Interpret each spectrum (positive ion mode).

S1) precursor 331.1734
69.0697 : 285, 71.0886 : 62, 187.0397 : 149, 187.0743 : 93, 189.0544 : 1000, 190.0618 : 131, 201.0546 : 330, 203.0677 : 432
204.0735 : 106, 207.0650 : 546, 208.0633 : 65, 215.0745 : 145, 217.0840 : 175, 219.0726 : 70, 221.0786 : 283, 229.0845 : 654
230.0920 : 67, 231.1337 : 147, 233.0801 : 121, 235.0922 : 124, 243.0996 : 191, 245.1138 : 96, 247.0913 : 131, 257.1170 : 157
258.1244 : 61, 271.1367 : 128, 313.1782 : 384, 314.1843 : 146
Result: Best ion formula, uncertain: C16H27O7+. The call may need more than this one scan. Much of the strong signal is not assigned to this ion. Elutes at 21.9 min.

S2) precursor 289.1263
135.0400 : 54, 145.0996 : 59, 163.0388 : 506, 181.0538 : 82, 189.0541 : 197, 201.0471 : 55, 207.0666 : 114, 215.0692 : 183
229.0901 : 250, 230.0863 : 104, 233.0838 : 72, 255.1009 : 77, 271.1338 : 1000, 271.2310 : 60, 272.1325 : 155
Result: Reads as metal adduct ion. (p = 0.58). Elutes at 14.9 min.

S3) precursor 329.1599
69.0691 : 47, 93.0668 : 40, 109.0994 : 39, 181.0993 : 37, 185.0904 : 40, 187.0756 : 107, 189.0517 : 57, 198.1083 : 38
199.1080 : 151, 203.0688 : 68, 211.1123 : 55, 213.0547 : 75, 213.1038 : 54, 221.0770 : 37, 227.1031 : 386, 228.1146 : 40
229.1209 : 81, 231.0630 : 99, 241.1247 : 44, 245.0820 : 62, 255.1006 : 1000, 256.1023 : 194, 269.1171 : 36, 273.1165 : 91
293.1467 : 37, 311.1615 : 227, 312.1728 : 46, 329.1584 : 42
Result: Reads as metal adduct ion. (p = 0.57). Elutes at 12.8 min.

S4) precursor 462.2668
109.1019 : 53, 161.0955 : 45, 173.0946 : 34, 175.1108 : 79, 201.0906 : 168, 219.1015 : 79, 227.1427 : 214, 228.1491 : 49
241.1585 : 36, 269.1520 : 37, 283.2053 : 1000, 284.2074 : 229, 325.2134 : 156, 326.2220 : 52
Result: Best ion formula, uncertain: C26H40NO4S+. The call may need more than this one scan. (p = 0.54). Elutes at 18.6 min.
Assigned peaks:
109.1019 C8H13+
161.0955 C11H13O+
175.1108 C12H15O+
201.0906 C13H13O2+
219.1015 C13H15O3+
227.1427 C16H19O+
283.2053 C20H27O+
325.2134 C22H29O2+

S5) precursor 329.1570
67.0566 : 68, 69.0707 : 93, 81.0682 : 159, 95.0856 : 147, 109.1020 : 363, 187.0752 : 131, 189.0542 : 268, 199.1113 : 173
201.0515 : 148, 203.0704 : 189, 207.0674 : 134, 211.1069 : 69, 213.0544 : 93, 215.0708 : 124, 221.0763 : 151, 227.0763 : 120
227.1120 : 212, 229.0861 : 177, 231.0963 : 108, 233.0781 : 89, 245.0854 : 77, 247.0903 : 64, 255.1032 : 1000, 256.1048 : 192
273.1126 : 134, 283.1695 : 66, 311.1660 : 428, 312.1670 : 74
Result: Reads as metal adduct ion. (p = 0.57). Elutes at 12.3 min.

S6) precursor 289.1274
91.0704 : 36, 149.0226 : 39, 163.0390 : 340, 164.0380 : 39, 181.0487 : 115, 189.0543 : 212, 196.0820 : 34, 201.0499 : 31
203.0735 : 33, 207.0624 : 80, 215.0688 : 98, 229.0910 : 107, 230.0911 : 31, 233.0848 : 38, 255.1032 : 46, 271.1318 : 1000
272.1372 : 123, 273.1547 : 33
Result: Reads as metal adduct ion. (p = 0.58). Elutes at 14.4 min.

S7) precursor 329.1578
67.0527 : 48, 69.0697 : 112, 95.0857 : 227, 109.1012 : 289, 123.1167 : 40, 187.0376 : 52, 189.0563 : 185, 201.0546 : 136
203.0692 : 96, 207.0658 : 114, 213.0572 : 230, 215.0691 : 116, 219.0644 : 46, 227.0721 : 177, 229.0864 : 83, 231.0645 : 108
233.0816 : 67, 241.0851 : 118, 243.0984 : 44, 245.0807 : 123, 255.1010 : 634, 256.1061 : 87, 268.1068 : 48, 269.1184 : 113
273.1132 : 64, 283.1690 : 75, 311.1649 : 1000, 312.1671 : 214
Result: Reads as metal adduct ion. (p = 0.57). Elutes at 14.3 min.

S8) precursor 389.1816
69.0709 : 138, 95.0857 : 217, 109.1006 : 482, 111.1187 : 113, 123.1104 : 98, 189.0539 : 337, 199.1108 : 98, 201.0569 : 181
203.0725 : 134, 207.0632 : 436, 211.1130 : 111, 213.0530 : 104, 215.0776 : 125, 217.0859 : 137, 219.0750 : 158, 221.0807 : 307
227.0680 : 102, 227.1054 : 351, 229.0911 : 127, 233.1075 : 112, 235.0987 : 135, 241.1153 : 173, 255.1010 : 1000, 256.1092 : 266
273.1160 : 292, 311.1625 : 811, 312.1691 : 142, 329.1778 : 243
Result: Reads as metal adduct ion. (p = 0.50). Elutes at 12.1 min.

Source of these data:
Sample origin: Eremophila microtheca
Mass spectrometer: micrOTOF-Q II
Study design: Leaf extracts of 291 species and subspecies of the plant tribe Myoporeae, mainly Eremophila, were profiled by untargeted LC-MS/MS to build a molecular network of chemical diversity. Samples are grouped by phylogenetic clade, leaf traits, pollination, distribution and traditional use. Pooled QC samples are included.
Setting: eremean
Phylogenetic clade: h14
Material: leaf extract
Title: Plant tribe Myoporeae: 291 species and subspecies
Keywords: Eremophila, Scrophulariaceae, Myoporeae, diterpenoid, serrulatane, viscidane
Accession: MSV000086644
